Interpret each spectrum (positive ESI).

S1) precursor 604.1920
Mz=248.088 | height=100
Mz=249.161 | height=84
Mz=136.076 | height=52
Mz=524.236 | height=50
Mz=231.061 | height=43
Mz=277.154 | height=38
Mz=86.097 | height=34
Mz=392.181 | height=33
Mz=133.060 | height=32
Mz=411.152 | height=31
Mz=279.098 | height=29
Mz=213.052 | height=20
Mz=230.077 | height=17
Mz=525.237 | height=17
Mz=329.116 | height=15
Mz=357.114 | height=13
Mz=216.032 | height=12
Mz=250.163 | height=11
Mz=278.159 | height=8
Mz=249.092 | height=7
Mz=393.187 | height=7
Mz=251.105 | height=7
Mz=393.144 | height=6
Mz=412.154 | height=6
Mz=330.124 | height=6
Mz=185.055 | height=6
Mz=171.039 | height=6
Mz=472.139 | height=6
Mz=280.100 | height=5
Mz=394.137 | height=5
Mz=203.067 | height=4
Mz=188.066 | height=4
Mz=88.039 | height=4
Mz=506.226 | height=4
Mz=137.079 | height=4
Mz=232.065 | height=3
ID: Losses from the precursor: SO3 to 524.236. By mass alone: 86.097 C5H12N+. Possible markers: 86.097 (leucine or isoleucine immonium). It comes off at 114 s.

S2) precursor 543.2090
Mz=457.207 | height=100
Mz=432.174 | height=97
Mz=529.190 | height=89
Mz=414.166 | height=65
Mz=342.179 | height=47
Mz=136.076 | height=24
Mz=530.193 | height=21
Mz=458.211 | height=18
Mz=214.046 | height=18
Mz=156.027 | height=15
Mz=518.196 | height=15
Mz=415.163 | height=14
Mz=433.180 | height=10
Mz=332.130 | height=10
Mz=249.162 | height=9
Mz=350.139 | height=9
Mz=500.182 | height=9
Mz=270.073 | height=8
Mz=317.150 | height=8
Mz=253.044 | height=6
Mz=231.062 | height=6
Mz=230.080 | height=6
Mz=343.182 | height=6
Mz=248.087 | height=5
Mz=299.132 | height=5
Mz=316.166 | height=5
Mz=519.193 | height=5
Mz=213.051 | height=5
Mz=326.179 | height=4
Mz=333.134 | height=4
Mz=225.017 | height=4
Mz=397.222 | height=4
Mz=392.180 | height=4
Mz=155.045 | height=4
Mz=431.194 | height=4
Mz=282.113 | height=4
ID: Losses from the precursor: C3H2O3 to 457.207, C5H7NO3 to 414.166. It comes off at 124 s.

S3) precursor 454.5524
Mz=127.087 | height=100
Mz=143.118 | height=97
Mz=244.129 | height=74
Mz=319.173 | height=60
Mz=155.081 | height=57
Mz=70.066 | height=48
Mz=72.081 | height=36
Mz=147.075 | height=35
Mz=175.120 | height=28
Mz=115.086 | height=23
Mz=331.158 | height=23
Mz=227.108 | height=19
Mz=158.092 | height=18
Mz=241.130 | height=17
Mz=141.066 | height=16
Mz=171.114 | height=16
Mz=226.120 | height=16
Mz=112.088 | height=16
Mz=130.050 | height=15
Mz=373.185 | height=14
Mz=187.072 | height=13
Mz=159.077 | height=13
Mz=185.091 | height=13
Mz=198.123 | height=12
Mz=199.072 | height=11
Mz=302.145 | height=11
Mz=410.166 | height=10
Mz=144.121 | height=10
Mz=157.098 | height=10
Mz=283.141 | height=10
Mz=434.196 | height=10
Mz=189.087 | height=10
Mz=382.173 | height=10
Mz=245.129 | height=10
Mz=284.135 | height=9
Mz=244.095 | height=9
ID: By mass alone: 158.092 C6H12N3O2+, 141.066 C6H9N2O2+, 130.050 C5H8NO3+, 115.086 C5H11N2O+, 72.081 C4H10N+, 70.066 C4H8N+. Possible markers: 70.066 (proline immonium). It comes off at 134 s.

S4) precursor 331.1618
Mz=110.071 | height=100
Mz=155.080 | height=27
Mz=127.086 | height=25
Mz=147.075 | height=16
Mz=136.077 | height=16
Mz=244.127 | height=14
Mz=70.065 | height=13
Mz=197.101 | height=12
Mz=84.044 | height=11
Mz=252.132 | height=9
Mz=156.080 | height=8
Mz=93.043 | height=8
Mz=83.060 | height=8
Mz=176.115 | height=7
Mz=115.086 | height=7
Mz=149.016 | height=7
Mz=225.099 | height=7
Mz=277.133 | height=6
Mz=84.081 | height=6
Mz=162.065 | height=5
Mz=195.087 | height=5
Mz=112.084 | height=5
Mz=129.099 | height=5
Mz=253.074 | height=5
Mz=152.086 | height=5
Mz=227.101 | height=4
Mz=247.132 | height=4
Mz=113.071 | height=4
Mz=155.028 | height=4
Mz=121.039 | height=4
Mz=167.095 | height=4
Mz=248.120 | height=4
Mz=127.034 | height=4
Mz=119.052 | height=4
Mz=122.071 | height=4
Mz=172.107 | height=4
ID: Likely formula C13H22N4O6 ([M+H]+, ion C13H23N4O6+). It comes off at 135 s.
Annotated peaks: 225.099 C9H13N4O3+ | 156.080 C11H10N+ | 127.086 C6H11N2O+ | 121.039 C6H5N2O+ | 115.086 C5H11N2O+ | 113.071 C5H9N2O+ | 110.071 C5H8N3+ | 84.081 C5H10N+ | 84.044 C4H6NO+ | 83.060 C4H7N2+ | 70.065 C4H8N+

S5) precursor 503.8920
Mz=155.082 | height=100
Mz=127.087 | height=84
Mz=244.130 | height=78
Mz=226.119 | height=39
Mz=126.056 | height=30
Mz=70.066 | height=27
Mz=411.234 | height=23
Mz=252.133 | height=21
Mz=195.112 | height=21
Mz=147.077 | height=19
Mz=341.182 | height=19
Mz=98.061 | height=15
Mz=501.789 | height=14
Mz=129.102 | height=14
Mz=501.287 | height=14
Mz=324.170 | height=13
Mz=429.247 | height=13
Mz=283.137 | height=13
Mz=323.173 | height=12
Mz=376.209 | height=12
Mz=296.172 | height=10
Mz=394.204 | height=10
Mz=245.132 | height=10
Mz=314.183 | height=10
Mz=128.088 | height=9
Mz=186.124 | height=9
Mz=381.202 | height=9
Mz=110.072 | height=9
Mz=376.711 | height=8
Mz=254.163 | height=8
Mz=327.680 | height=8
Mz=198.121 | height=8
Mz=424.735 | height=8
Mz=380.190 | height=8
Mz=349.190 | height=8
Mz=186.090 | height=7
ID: By mass alone: 70.066 C4H8N+. Possible markers: 70.066 (proline immonium). It comes off at 140 s.

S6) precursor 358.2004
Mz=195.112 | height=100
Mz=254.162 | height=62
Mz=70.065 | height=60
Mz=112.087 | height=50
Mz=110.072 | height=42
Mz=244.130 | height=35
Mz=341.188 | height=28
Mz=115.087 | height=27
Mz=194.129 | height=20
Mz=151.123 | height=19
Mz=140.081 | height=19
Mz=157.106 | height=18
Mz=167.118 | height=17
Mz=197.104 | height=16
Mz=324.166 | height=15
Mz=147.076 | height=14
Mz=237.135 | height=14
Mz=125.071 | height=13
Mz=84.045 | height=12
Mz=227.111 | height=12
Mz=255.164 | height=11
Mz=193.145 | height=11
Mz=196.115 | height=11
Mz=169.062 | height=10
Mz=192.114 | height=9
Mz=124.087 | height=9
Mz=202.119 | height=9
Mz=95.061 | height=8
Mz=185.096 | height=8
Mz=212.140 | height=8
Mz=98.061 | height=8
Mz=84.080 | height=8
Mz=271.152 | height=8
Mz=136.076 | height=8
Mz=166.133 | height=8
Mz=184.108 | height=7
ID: By mass alone: 151.123 C9H15N2+, 147.076 C5H11N2O3+, 115.087 C5H11N2O+, 98.061 C5H8NO+, 95.061 C5H7N2+, 84.080 C5H10N+, 84.045 C4H6NO+, 70.065 C4H8N+. Possible markers: 70.065 (proline immonium). It comes off at 143 s.

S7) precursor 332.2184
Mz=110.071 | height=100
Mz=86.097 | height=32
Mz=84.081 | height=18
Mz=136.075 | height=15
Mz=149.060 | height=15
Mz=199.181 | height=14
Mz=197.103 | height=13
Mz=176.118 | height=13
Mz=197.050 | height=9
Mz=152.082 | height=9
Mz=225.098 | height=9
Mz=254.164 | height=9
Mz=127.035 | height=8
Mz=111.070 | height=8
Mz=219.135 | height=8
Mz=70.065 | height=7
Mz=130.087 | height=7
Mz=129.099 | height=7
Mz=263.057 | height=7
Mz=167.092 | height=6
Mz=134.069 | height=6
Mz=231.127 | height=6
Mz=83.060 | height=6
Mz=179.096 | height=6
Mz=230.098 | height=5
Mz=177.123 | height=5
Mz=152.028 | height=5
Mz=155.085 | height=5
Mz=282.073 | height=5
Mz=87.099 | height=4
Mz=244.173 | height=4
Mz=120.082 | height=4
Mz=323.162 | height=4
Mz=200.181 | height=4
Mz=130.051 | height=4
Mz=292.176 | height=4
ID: Likely formula C15H29N3O5 ([M+H]+, ion C15H30N3O5+). A better scan would help confirm this. It comes off at 147 s.
Annotated peaks: 219.135 C9H19N2O4+ | 199.181 C11H23N2O+ | 176.118 C10H14N3+ | 167.092 C6H15O5+ | 155.085 C12H11+ | 152.082 C7H10N3O+ | 149.060 C9H9O2+ | 136.075 C8H10NO+ | 130.087 C6H12NO2+ | 130.051 C5H8NO3+ | 120.082 C8H10N+ | 110.071 C5H8N3+ | 86.097 C5H12N+ | 84.081 C5H10N+ | 83.060 C4H7N2+ | 70.065 C4H8N+

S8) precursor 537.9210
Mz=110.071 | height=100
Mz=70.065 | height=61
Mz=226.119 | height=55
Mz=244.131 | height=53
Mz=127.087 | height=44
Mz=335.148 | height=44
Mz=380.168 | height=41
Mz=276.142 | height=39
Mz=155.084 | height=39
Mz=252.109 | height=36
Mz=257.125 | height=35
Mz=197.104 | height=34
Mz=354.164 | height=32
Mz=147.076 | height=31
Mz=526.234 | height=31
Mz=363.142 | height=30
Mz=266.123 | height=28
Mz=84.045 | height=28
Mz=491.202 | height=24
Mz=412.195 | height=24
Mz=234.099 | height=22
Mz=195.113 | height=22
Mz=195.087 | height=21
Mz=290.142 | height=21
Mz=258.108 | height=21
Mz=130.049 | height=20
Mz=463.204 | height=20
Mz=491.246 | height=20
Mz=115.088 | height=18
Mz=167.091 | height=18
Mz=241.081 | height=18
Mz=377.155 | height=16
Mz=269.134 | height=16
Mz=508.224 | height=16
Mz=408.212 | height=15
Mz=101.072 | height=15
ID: By mass alone: 147.076 C5H11N2O3+, 101.072 C4H9N2O+, 84.045 C4H6NO+, 70.065 C4H8N+. Possible markers: 84.045 (glutamate or glutamine fragment), 70.065 (proline immonium). It comes off at 148 s.

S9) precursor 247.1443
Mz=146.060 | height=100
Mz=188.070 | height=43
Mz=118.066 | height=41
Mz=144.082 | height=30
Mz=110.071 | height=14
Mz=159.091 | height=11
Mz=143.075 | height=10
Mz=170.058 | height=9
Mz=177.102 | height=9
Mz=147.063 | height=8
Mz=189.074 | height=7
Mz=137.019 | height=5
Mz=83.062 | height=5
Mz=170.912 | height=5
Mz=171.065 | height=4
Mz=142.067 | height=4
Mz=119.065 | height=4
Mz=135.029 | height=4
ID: Best ion formula, uncertain: C14H19N2O2+. This ion alone may not settle the call. It comes off at 149 s.
Annotated peaks: 177.102 C10H13N2O+ loss of C4H6O | 146.060 C9H8NO+ | 144.082 C10H10N+ | 118.066 C8H8N+ | 83.062 C4H7N2+

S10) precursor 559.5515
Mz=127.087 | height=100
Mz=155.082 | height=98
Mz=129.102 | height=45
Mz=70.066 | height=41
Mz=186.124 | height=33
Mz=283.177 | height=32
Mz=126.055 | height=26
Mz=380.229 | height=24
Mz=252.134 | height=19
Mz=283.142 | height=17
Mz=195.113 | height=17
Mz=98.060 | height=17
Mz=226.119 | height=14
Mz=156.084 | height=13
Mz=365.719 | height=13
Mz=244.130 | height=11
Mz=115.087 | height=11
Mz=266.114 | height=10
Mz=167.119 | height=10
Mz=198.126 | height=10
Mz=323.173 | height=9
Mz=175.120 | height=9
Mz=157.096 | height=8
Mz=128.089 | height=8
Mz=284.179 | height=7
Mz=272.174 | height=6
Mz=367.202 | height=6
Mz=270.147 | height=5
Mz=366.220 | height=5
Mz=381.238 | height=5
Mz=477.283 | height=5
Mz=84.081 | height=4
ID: By mass alone: 115.087 C5H11N2O+, 70.066 C4H8N+. Possible markers: 70.066 (proline immonium). It comes off at 153 s.

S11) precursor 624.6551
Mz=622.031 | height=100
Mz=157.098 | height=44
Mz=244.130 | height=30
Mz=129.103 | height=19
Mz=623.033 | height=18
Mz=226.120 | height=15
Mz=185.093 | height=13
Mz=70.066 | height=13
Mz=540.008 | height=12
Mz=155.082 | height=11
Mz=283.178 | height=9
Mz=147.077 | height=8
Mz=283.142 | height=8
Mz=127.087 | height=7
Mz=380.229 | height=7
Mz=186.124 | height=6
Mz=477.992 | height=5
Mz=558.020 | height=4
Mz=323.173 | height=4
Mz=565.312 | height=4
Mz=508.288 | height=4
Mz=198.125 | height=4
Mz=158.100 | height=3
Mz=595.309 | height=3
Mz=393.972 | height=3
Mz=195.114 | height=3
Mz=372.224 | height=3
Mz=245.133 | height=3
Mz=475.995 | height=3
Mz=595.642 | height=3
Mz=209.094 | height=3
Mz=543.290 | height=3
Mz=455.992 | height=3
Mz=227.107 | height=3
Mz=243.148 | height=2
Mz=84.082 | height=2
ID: By mass alone: 147.077 C5H11N2O3+, 70.066 C4H8N+. It comes off at 154 s.

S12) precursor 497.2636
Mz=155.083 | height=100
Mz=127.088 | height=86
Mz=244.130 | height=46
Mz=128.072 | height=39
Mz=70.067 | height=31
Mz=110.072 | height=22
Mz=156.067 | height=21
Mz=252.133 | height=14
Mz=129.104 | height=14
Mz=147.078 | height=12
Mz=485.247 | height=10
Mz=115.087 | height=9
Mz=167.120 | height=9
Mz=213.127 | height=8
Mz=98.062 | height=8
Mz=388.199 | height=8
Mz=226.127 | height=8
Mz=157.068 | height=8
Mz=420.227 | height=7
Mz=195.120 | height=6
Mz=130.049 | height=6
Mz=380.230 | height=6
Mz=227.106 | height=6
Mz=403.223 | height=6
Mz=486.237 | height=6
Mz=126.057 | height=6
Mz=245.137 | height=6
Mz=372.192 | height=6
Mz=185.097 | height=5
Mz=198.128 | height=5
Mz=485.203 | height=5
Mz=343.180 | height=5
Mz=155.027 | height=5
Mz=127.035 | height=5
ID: By mass alone: 129.104 C6H13N2O+, 128.072 C6H10NO2+, 115.087 C5H11N2O+. It comes off at 156 s.

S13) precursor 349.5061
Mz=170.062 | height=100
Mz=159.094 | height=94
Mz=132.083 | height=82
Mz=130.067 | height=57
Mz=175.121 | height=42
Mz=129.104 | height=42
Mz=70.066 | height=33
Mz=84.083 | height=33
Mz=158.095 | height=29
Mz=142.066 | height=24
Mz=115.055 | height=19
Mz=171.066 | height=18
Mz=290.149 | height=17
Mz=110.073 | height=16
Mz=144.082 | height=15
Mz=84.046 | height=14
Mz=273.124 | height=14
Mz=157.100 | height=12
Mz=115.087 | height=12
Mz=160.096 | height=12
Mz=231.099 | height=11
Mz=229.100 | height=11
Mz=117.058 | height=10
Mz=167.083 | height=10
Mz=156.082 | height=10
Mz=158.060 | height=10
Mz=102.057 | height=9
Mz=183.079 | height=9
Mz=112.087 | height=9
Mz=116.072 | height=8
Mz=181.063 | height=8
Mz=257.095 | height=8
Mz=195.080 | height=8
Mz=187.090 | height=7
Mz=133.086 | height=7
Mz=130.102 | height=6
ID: By mass alone: 144.082 C10H10N+, 142.066 C10H8N+, 130.067 C9H8N+, 116.072 C5H10NO2+, 115.087 C5H11N2O+, 115.055 C9H7+, 70.066 C4H8N+. Possible markers: 130.067 (indole methylene), 70.066 (proline immonium). It comes off at 157 s.

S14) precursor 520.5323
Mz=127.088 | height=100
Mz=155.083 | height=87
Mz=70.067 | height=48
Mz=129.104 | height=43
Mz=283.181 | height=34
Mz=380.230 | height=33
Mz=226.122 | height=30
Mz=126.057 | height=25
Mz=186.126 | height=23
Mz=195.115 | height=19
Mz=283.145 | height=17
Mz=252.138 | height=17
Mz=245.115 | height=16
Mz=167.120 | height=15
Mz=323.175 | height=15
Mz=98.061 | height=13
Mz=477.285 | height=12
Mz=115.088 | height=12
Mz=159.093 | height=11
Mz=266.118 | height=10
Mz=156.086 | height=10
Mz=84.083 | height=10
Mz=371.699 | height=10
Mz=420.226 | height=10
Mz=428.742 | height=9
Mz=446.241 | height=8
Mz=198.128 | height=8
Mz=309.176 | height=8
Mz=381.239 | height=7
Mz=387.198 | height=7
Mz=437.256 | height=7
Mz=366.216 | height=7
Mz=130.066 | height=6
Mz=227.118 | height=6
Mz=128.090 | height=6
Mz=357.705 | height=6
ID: By mass alone: 130.066 C9H8N+, 129.104 C6H13N2O+, 98.061 C5H8NO+. It comes off at 158 s.

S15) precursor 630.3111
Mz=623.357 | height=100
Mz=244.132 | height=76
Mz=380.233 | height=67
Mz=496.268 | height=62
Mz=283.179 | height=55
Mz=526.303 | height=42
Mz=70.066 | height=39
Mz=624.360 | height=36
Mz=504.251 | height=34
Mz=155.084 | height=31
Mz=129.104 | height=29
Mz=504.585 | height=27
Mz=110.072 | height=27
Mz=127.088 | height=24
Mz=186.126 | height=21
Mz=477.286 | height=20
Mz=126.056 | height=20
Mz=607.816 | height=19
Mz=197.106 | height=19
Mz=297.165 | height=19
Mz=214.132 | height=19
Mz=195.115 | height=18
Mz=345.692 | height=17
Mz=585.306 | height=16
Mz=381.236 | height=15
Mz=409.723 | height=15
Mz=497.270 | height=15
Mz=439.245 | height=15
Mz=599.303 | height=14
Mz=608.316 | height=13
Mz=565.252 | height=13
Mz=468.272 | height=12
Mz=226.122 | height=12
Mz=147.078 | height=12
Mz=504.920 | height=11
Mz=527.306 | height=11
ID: By mass alone: 129.104 C6H13N2O+, 127.088 C6H11N2O+, 126.056 C6H8NO2+, 70.066 C4H8N+. Possible markers: 70.066 (proline immonium). It comes off at 163 s.

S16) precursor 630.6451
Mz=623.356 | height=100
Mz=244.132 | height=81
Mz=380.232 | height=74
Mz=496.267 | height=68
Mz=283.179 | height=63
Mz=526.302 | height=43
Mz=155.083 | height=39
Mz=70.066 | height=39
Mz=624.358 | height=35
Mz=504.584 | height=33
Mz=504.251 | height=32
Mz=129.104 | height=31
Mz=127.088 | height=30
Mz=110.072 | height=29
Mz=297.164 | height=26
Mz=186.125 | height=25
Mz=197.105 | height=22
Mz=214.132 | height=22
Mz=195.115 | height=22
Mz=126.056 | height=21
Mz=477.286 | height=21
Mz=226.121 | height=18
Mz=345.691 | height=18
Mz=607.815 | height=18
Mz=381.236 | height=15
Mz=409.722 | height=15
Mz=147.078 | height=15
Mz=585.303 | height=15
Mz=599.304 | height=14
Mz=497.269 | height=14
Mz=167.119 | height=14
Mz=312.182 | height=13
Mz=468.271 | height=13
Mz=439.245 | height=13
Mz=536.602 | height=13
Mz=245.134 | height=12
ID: By mass alone: 167.119 C9H15N2O+, 129.104 C6H13N2O+, 127.088 C6H11N2O+, 126.056 C6H8NO2+, 70.066 C4H8N+. Possible markers: 70.066 (proline immonium). It comes off at 165 s.

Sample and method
Sample origin: Homo sapiens
Instrument: maXis
Material: saliva
Time: time point 5
Extract: methanol
Project: SEED - Saliva Metabolomics
Accession: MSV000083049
